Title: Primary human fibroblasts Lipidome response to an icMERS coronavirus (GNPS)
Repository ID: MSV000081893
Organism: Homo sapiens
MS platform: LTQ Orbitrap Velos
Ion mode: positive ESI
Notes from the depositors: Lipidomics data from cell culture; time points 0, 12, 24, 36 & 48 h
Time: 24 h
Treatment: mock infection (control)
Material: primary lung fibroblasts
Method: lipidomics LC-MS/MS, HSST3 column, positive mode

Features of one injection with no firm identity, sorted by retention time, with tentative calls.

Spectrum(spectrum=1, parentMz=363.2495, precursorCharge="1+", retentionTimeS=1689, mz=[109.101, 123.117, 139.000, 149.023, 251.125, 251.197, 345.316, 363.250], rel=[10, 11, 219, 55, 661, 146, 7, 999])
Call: Likely Bis(2-ethylhexyl), CCCCC(CC)COC(=O)C=CC(=O)OCC(CC)CCCC or a close isomer (C20H36O4, [M+Na]+). Class: Fatty Acyls. Estimated probability 0.76.
Peaks: 139.000: C4H4NaO4+; 251.125: C12H20NaO4+; 251.197: C14H28NaO2+; 363.250: C20H36NaO4+ precursor
Possible structures for C20H36O4 [M+Na]+ (probability): Bis(2-ethylhexyl), CCCCC(CC)COC(=O)C=CC(=O)OCC(CC)CCCC, p=48%; 2-Butenedioic acid (2Z)-, dioctyl ester, CCCCCCCCOC(=O)C=CC(=O)OCCCCCCCC, p=7%; bis(6-methylheptyl) (Z)-but-2-enedioate, CC(C)CCCCCOC(=O)C=CC(=O)OCCCCCC(C)C, p=3%; something else, p=42%

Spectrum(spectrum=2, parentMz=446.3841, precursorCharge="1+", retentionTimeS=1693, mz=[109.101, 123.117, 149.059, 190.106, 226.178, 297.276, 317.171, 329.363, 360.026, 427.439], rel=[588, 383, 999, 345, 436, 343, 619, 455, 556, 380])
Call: Low-mass fragments fit 123.117 C9H15+, 109.101 C8H13+.

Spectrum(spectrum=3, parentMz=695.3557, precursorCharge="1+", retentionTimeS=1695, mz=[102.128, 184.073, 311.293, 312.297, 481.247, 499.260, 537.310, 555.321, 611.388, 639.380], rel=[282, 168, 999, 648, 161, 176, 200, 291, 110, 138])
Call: Low-mass fragments fit 102.128 C6H16N+.

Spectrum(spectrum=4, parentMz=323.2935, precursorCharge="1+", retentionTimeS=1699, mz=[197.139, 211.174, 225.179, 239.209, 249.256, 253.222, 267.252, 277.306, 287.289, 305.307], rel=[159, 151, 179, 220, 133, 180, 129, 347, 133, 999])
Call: The ion is C21H39O2+. A better scan would help confirm this. Some main peaks are unassigned, so the spectrum may be mixed.

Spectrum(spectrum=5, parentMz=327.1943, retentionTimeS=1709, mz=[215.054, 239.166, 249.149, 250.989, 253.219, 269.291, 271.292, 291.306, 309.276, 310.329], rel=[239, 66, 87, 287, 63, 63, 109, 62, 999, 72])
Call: The ion is C21H27O3+. A better scan would help confirm this. Some main peaks are unassigned, so the spectrum may be mixed.

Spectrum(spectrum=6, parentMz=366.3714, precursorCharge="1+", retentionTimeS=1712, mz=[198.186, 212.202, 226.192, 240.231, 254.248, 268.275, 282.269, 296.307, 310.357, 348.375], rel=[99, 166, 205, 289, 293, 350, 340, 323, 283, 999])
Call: The ion is C24H48NO+. A better scan would help confirm this.

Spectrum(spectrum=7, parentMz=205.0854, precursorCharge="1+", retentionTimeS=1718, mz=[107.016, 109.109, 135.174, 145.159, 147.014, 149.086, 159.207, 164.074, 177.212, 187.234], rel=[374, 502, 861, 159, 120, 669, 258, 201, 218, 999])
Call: The ion is C12H13O3+. A better scan would help confirm this. Some main peaks are unassigned, so the spectrum may be mixed.

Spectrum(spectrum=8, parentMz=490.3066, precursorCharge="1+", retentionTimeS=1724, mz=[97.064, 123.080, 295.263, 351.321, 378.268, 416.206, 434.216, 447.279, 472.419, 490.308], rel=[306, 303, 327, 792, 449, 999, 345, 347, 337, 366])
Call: Low-mass fragments fit 123.080 C8H11O+.

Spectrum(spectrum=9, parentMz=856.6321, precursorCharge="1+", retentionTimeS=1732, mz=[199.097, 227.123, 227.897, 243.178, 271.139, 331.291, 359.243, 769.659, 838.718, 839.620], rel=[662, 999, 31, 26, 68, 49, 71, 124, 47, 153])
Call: Ion formula probably C44H90NO14+. A better scan would help confirm this. Some main peaks are unassigned, so the spectrum may be mixed.

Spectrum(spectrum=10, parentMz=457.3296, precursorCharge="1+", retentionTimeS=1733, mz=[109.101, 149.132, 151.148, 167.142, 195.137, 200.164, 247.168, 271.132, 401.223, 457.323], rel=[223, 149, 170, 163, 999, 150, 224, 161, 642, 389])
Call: Low-mass fragments fit 151.148 C11H19+, 149.132 C11H17+, 109.101 C8H13+.

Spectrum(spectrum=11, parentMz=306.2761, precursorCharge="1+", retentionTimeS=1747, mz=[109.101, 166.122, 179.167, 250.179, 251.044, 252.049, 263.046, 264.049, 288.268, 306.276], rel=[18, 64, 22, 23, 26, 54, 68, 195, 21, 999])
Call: No confident match or formula.

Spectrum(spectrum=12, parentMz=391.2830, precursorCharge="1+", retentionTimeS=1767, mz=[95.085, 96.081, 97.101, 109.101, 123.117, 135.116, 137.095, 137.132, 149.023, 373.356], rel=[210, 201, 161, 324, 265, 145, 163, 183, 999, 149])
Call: Ion C24H39O4+, likely [M+H]+ of C24H38O4; structure open. Estimated probability 0.85.
Peaks: 95.085: C7H11+; 97.101: C7H13+; 109.101: C8H13+; 123.117: C9H15+; 135.116: C10H15+; 137.095: C9H13O+; 137.132: C10H17+; 149.023: C8H5O3+
Possible structures for C24H38O4 [M+H]+ (probability): Dioctyl Phthalate, CCCCCCCCOC(=O)c1ccccc1C(=O)OCCCCCCCC, p=17%; CC(C)=CCCC(C)=CCCC(C)=CCCC(C)=CCOC(=O)CCC(=O)O, p=5%; C=C1CCCC(C)(C)C1CCC(C)=CCCC(C)=CCOC(=O)CC(=O)OC, p=3%; something else, p=75%

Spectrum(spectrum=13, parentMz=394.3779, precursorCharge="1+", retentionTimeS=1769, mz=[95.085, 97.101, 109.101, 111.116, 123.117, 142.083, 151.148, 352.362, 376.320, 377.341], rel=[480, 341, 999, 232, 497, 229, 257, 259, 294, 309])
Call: Low-mass fragments fit 151.148 C11H19+, 123.117 C9H15+, 111.116 C8H15+, 109.101 C8H13+, 97.101 C7H13+, 95.085 C7H11+. Candidate ion formulas, none certain: C24H48N3O+ (score 0.19, explains 67%).

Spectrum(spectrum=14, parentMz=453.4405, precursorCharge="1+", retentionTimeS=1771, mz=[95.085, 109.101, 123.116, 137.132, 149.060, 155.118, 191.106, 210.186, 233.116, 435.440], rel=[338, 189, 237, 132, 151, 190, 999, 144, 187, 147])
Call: Ion formula probably C28H57N2O2+. A better scan would help confirm this.

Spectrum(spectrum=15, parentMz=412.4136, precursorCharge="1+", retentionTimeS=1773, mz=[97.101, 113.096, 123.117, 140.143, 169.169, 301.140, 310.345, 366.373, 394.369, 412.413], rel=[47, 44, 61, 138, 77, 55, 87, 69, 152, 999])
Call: Ion formula probably C26H54NO2+. A better scan would help confirm this. Estimated probability 0.68.
Peaks: 97.101: C7H13+; 113.096: C7H13O+; 123.117: C9H15+; 310.345: C21H44N+; 366.373: C24H48NO+ (loss of C2H6O); 412.413: C26H54NO2+ precursor
